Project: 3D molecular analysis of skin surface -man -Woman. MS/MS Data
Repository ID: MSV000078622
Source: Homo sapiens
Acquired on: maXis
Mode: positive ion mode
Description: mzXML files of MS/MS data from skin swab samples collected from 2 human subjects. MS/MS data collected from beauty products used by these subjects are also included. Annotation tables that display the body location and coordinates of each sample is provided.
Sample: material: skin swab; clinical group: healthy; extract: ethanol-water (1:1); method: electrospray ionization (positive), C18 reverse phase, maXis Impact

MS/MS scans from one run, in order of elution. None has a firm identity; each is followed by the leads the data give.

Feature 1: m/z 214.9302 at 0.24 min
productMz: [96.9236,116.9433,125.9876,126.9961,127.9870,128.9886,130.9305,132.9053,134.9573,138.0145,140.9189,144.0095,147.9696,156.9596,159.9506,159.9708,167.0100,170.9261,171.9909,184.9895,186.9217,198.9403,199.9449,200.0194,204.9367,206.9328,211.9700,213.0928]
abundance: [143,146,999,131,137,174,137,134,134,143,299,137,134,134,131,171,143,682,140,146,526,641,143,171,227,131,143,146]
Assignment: Reads as inorganic or metal-containing ion.

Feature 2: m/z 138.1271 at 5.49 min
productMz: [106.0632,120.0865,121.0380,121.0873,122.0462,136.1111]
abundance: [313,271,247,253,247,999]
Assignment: Ion formula probably C9H16N+.

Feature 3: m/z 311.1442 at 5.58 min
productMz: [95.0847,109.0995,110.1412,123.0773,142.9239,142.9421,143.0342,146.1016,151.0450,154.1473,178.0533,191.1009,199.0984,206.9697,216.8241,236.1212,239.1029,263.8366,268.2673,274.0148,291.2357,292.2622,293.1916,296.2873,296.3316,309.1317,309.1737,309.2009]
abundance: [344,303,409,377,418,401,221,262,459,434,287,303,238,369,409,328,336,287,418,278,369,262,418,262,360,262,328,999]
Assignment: Ion formula probably C14H24NaO6+. This spectrum alone may not be enough to confirm it. Some main peaks are unassigned, so the spectrum may be mixed.

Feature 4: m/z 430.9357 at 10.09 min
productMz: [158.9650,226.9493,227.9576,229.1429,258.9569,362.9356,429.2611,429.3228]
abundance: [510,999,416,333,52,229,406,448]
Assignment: Reads as inorganic or metal-containing ion.
